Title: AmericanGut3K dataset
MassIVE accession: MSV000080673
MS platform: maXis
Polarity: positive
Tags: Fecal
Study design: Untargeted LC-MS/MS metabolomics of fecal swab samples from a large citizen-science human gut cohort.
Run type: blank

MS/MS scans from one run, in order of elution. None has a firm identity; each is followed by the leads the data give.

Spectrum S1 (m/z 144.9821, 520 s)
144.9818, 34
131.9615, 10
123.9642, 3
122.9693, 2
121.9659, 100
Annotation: Likely inorganic or metal-containing ion. (p = 0.80)

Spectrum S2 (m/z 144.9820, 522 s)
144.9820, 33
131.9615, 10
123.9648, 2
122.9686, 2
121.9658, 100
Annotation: Likely inorganic or metal-containing ion. (p = 0.80)

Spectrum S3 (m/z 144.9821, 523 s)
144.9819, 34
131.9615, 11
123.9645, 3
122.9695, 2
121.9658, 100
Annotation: Likely inorganic or metal-containing ion. (p = 0.80)

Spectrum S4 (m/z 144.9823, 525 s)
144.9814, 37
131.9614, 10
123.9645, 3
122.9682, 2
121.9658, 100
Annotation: Likely inorganic or metal-containing ion. (p = 0.80)

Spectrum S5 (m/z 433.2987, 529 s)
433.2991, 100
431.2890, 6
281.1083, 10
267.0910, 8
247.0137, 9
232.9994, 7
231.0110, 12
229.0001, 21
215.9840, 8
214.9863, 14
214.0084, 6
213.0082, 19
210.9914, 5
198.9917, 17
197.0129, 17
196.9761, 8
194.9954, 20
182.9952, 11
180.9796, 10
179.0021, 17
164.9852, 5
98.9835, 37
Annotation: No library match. Formula: undetermined.

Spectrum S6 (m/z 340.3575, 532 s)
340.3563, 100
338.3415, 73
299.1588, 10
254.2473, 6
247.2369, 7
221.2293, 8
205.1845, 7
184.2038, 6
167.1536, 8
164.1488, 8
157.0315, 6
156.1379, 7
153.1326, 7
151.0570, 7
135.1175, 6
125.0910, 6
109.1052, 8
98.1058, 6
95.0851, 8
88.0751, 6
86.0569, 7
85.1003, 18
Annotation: Main product ions: 254.2473 C16H32NO+, 156.1379 C9H18NO+, 95.0851 C7H11+, 85.1003 C6H13+. Ion formula probably C22H46NO+.

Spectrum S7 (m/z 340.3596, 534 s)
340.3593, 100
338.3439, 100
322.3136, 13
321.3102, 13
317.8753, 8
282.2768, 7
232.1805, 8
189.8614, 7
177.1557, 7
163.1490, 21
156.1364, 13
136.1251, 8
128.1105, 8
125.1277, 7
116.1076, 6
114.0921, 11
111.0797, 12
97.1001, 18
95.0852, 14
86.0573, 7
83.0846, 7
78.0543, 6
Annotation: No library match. Formula: undetermined.

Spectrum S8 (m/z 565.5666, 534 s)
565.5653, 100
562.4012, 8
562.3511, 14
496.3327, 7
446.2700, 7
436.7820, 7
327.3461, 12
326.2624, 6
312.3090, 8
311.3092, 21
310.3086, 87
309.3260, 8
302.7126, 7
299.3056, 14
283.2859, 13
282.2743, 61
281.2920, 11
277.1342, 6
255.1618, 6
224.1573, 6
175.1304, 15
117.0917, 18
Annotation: Main product ions: 310.3086 C20H40NO+, 117.0917 C6H13O2+. Ion formula probably C36H73N2O2+.

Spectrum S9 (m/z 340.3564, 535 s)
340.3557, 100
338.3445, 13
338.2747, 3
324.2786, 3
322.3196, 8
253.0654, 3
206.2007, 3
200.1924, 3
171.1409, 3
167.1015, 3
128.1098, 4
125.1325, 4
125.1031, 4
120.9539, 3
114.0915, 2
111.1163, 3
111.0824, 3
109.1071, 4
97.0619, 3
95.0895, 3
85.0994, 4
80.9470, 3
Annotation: Ion formula probably C22H46NO+.

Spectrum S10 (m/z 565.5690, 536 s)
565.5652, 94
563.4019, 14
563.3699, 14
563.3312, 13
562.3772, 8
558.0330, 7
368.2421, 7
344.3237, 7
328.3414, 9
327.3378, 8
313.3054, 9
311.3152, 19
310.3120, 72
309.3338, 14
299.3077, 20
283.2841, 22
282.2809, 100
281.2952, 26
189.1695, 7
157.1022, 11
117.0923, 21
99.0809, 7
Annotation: Ion formula probably C36H73N2O2+. A better scan would help confirm this.

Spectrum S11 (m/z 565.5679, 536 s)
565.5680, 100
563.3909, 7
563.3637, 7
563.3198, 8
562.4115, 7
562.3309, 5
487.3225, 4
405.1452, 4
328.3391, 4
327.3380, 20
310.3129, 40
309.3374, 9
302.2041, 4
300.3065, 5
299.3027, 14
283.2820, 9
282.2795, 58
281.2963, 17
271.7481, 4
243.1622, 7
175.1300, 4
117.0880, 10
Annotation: Ion formula probably C36H73N2O2+.

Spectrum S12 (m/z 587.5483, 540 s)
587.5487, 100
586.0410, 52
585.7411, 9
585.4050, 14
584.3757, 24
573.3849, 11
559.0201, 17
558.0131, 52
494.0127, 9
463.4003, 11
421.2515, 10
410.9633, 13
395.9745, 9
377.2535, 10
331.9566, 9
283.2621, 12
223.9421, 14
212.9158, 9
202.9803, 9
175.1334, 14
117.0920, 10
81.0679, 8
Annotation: Ion formula probably C36H72N2NaO2+. This ion alone may not settle the call. Much of the strong signal is not assigned to this ion.

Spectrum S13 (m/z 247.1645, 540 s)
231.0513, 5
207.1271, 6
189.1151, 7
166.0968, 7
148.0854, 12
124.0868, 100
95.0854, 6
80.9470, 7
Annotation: Possibly a dimer of the ion at 124.0868. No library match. Formula: undetermined.

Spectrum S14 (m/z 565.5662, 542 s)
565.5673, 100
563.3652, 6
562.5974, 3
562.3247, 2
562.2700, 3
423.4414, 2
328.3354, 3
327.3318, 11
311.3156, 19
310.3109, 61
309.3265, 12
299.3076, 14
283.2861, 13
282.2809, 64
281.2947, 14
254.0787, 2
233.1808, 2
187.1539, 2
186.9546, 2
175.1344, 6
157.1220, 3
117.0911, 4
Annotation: Peaks explained: 310.3109 C20H40NO+, 281.2947 C18H37N2+. The ion is C36H73N2O2+.

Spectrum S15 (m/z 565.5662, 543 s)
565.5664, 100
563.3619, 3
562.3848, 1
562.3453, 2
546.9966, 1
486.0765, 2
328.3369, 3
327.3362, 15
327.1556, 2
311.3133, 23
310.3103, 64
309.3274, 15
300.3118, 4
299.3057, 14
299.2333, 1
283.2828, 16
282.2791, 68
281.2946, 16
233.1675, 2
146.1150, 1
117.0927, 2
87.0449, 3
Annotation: [M+H]+ of C36H72N2O2; probably N-[2-(hexadecanoylamino)ethyl]octadecanamide, CCCCCCCCCCCCCCCCCC(=O)NCCNC(=O)CCCCCCCCCCCCCCC or a near isomer. Likely class: Fatty Acyls. (p = 0.73).
Candidates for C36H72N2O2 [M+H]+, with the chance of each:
0.73 N-[2-(hexadecanoylamino)ethyl]octadecanamide, CCCCCCCCCCCCCCCCCC(=O)NCCNC(=O)CCCCCCCCCCCCCCC
0.27 something else

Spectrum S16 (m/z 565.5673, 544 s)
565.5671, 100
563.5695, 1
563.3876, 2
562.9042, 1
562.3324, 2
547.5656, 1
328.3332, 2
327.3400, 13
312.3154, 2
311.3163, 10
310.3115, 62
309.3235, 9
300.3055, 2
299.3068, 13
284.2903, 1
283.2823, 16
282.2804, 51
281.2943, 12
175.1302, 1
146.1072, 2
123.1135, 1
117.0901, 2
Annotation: [M+H]+ of C36H72N2O2; probably N-[2-(hexadecanoylamino)ethyl]octadecanamide, CCCCCCCCCCCCCCCCCC(=O)NCCNC(=O)CCCCCCCCCCCCCCC or a near isomer. Likely class: Fatty Acyls. A better scan would help confirm this. (p = 0.74).
Candidates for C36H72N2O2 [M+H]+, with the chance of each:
0.74 N-[2-(hexadecanoylamino)ethyl]octadecanamide, CCCCCCCCCCCCCCCCCC(=O)NCCNC(=O)CCCCCCCCCCCCCCC
0.26 something else

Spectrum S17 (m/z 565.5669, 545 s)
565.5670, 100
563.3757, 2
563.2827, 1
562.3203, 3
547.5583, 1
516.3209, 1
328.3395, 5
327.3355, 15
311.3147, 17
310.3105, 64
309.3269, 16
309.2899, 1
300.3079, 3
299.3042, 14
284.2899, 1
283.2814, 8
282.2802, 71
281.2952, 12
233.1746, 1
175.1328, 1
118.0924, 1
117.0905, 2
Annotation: [M+H]+ of C36H72N2O2; probably N-[2-(hexadecanoylamino)ethyl]octadecanamide, CCCCCCCCCCCCCCCCCC(=O)NCCNC(=O)CCCCCCCCCCCCCCC or a near isomer. Likely class: Fatty Acyls. (p = 0.73).
Candidates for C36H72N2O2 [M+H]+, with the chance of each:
0.73 N-[2-(hexadecanoylamino)ethyl]octadecanamide, CCCCCCCCCCCCCCCCCC(=O)NCCNC(=O)CCCCCCCCCCCCCCC
0.27 something else

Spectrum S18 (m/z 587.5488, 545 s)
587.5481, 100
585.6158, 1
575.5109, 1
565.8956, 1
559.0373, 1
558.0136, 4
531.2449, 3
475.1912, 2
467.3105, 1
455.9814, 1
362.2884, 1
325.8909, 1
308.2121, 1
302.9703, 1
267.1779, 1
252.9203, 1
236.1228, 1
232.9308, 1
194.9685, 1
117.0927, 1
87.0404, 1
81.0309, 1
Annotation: The ion is C36H72N2NaO2+. This ion alone may not settle the call.

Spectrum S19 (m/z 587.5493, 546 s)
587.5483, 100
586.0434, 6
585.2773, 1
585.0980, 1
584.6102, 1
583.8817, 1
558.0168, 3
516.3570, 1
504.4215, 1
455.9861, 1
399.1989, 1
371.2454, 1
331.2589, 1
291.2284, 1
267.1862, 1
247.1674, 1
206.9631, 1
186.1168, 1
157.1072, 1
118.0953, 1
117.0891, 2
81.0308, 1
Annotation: Ion formula probably C36H72N2NaO2+. This ion alone may not settle the call.

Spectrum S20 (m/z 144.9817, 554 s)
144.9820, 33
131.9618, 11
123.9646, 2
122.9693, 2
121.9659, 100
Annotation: Likely inorganic or metal-containing ion. (p = 0.80)

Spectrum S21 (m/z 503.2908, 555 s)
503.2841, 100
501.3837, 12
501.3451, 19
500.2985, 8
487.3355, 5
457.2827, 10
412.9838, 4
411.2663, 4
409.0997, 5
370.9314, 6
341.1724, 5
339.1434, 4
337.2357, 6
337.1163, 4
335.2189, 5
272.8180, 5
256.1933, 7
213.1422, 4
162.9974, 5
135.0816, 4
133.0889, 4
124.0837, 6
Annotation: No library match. Formula: undetermined. Mass differences fit CH2O2 to 457.2827.

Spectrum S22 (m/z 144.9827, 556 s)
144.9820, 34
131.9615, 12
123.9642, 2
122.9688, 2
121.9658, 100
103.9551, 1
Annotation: Likely inorganic or metal-containing ion. (p = 0.80)
